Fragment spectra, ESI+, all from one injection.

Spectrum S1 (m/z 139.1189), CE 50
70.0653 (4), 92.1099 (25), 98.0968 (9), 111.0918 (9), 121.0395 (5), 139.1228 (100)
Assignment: No formula scored well. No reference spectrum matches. The spectrum may be mixed. RT = 403 s

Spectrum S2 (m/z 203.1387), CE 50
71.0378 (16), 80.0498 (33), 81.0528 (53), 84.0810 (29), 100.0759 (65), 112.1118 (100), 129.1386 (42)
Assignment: Best ion formula, uncertain: C9H19N2O3+. (p = 0.80) The spectrum may be mixed. RT = 404 s.
Annotated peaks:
80.0498 C5H6N+ loss of C4H13NO3
84.0810 C5H10N+ loss of C4H9NO3
100.0759 C5H10NO+ loss of C4H9NO2
112.1118 C7H14N+ loss of C2H5NO3
129.1386 C7H17N2+ loss of C2H2O3

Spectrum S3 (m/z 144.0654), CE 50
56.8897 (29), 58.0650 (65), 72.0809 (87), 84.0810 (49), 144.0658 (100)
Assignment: Tentatively Trimethadione, CN1C(=O)OC(C)(C)C1=O (C6H9NO3, [M+H]+). (p = 0.60) The spectrum may be mixed. RT = 404 s.
Annotated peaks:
58.0650 C3H8N+ loss of C3H2O3
72.0809 C4H10N+ loss of C2O3
144.0658 precursor
Structure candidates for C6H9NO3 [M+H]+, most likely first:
0.60 Trimethadione, CN1C(=O)OC(C)(C)C1=O
0.40 something else

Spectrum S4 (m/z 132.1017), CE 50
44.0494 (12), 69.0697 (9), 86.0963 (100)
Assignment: [M+H]+ of C6H13NO2; probably Leucine, CC(C)CC(N)C(=O)O or a near isomer. (p = 0.82). RT = 404 s.
Annotated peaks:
44.0494 C2H6N+ loss of C4H8O2
69.0697 C5H9+ loss of CH5NO2
86.0963 C5H12N+ loss of CH2O2
Structure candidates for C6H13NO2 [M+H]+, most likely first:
0.82 Leucine, CC(C)CC(N)C(=O)O
0.18 something else

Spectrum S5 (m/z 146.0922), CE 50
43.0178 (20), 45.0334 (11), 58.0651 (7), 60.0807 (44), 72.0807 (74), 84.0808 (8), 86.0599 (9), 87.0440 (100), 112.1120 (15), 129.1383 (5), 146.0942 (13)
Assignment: Tentatively 4-guanidinobutanoic acid, NC(N)=NCCCC(=O)O (C5H11N3O2, [M+H]+). (p = 0.61) The spectrum may be mixed. RT = 404 s.
Annotated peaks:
43.0178 C2H3O+ loss of C3H9N3O
45.0334 C2H5O+ loss of C3H7N3O
58.0651 C3H8N+ loss of C2H4N2O2
60.0807 C3H10N+ loss of C2H2N2O2
72.0807 C4H10N+ loss of CH2N2O2
86.0599 C4H8NO+ loss of CH4N2O
87.0440 C4H7O2+ loss of CH5N3
Structure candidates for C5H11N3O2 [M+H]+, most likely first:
0.61 4-guanidinobutanoic acid, NC(N)=NCCCC(=O)O
0.39 something else

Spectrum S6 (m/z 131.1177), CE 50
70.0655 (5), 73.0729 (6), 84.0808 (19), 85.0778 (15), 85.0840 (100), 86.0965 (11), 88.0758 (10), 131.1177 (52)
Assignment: C6H15N2O+; most likely C6H14N2O as [M+H]+. No structure assigned. The spectrum may be mixed. RT = 404 s

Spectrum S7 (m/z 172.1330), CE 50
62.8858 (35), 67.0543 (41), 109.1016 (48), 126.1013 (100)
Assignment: Composition C9H18NO2+; not identified further. Some main peaks are unassigned, so the spectrum may be mixed. RT = 404 s

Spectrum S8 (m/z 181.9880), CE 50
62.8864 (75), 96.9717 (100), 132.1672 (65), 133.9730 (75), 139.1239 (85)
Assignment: Likely inorganic or metal-containing ion. (p = 0.65) The spectrum may be mixed. RT = 404 s

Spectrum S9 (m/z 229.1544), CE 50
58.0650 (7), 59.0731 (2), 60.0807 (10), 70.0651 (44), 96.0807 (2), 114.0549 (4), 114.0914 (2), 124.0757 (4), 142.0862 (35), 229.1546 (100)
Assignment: [M]+ of C11H21N2O3; a weak lead is Tmap, CC(C(=O)N1CCCC1C(=O)[O-])[N+](C)(C)C or something close to it. Class: Carboxylic acids and derivatives. (p = 0.51). RT = 405 s.
Annotated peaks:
58.0650 C3H8N+ loss of C8H13NO3
60.0807 C3H10N+ loss of C8H11NO3
70.0651 C4H8N+ loss of C7H13NO3
96.0807 C6H10N+ loss of C5H11NO3
114.0549 C5H8NO2+ loss of C6H13NO
114.0914 C6H12NO+ loss of C5H9NO2
124.0757 C7H10NO+ loss of C4H11NO2
142.0862 C7H12NO2+ loss of C4H9NO
229.1546 precursor
Structure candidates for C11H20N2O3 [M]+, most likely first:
0.41 Tmap, CC(C(=O)N1CCCC1C(=O)[O-])[N+](C)(C)C
0.59 something else

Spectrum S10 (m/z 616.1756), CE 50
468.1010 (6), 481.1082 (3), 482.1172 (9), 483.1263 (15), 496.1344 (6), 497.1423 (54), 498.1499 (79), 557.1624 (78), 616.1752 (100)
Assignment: Tentative formulas, best first: C28H30N3O13+ 0.17. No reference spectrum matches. RT = 405 s

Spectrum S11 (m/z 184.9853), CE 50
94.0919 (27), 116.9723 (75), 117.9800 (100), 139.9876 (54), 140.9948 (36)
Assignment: Likely inorganic or metal-containing ion. (p = 0.65). RT = 405 s

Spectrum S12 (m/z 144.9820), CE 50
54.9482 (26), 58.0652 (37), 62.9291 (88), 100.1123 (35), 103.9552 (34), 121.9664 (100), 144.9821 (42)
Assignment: Likely inorganic or metal-containing ion. This scan alone may not settle the call. (p = 0.78) The spectrum may be mixed. RT = 405 s

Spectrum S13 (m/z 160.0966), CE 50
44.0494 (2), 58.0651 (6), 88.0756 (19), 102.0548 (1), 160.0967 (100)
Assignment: [M+H]+ of C7H13NO3, probably Betonicine, C[N+]1(C)CC(O)CC1C(=O)[O-]. (p = 0.86). RT = 406 s.
Annotated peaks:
44.0494 C2H6N+ loss of C5H8O3
58.0651 C3H8N+ dimethyliminium
88.0756 C4H10NO+ loss of C3H4O2
102.0548 C4H8NO2+ loss of C3H6O
160.0967 precursor
Structure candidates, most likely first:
0.86 Betonicine, C[N+]1(C)CC(O)CC1C(=O)[O-] as [M+H]+
0.05 4-methyl-1,4-oxazepane-6-carboxylic acid, CN1CCOCC(C(=O)O)C1 as [M+H]+
0.04 4-hydroxy-1,1-dimethyl-3-pyrrolidin-1-iumcarboxylic acid, C[N+]1(C)CC(O)C(C(=O)O)C1 as [M]+
0.05 something else

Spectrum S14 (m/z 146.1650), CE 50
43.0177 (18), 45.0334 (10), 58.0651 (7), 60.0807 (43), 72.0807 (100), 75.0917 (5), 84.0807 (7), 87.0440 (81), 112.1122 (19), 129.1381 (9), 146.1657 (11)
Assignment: [M+H]+ of C7H19N3, probably spermidine, NCCCCNCCCN. (p = 0.75) The spectrum may be mixed. RT = 406 s.
Annotated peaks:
58.0651 C3H8N+ loss of C4H12N2
60.0807 C3H10N+ loss of C4H10N2
72.0807 C4H10N+ from *CCCCN
75.0917 C3H11N2+ loss of C4H9N
129.1381 C7H17N2+ loss of NH3
146.1657 precursor
Structure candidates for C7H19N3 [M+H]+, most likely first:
0.75 spermidine, NCCCCNCCCN
0.25 something else

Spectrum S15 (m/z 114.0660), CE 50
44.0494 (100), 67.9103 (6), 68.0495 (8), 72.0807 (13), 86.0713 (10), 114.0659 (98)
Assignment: [M+H]+ of C4H7N3O, probably Creatinine, CN1CC(=O)NC1=N. (p = 0.86). RT = 406 s.
Annotated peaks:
44.0494 C2H6N+ loss of C2H2N2O
86.0713 C3H8N3+ loss of CO
114.0659 precursor
Structure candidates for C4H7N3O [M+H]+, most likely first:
0.86 Creatinine, CN1CC(=O)NC1=N
0.14 something else

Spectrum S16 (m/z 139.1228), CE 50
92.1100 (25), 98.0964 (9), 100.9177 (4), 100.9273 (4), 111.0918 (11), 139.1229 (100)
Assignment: Best ion formula, uncertain: C8H15N2+. RT = 406 s

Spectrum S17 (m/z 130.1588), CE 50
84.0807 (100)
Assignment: Best ion formula, uncertain: C8H20N+. Some main peaks are unassigned, so the spectrum may be mixed. The spectrum may be mixed. RT = 406 s

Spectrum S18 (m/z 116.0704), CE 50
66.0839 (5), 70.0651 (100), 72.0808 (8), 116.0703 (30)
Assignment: C5H10NO2+; most likely C5H9NO2 as [M+H]+. No structure assigned. Class: Carboxylic acids and derivatives. (p = 0.78). RT = 406 s.
Annotated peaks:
70.0651 C4H8N+ loss of CH2O2
72.0808 C4H10N+ loss of CO2
116.0703 precursor
Structure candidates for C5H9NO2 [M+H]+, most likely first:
0.36 Proline, O=C(O)C1CCCN1
0.03 Allylglycine, C=CCC(N)C(=O)O
0.61 something else

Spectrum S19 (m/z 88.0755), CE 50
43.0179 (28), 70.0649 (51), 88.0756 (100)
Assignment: C4H10NO+; most likely C4H9NO as [M+H]+. No structure assigned. (p = 0.88). RT = 407 s.
Annotated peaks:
43.0179 C2H3O+ loss of C2H7N
70.0649 C4H8N+ loss of H2O
88.0756 precursor
Structure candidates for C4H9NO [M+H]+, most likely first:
0.12 Dimethylacetamide, CC(=O)N(C)C
0.07 3-aminobutan-2-one, CC(=O)C(C)N
0.04 pyrrolidin-3-ol, OC1CCNC1
0.03 2-(1-Aziridinyl)ethanol, OCCN1CC1
0.74 something else

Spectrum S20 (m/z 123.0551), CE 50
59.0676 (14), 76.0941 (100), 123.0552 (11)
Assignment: Best ion formula, uncertain: C6H7N2O+. Some main peaks are unassigned, so the spectrum may be mixed. The spectrum may be mixed. RT = 407 s

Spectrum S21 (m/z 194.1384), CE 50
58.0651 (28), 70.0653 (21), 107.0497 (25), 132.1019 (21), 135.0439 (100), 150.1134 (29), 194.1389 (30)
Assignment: Composition C8H20NO4+; not identified further. This ion alone may not settle the call. The spectrum may be mixed. RT = 407 s

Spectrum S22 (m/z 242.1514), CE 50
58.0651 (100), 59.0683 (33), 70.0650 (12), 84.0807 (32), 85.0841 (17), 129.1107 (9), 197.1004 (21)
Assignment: Small ions: 84.0807 C5H10N+, 70.0650 C4H8N+, 58.0651 C3H8N+. No formula scored well. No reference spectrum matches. The spectrum may be mixed. RT = 407 s

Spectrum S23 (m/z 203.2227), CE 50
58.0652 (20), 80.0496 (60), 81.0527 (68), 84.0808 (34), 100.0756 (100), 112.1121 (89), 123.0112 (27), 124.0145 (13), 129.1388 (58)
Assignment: Composition C10H27N4+; not identified further. The spectrum may be mixed. RT = 408 s

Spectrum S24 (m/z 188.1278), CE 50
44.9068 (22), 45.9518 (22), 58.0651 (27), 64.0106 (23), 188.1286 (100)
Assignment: Best ion formula, uncertain: C9H18NO3+. RT = 408 s

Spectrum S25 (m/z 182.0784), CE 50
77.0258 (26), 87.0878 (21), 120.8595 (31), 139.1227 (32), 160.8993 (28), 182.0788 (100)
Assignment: Best ion formula, uncertain: C7H13NNaO3+. This scan alone may not settle the call. The spectrum may be mixed. RT = 408 s

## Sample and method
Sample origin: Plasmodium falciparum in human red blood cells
Mass spectrometer: Thermo Orbitrap Exploris 240
Health: infected
Material: red blood cells
Treatment: vehicle (DMSO)
Strain: PfD7-GFP
Time: 8 h
Run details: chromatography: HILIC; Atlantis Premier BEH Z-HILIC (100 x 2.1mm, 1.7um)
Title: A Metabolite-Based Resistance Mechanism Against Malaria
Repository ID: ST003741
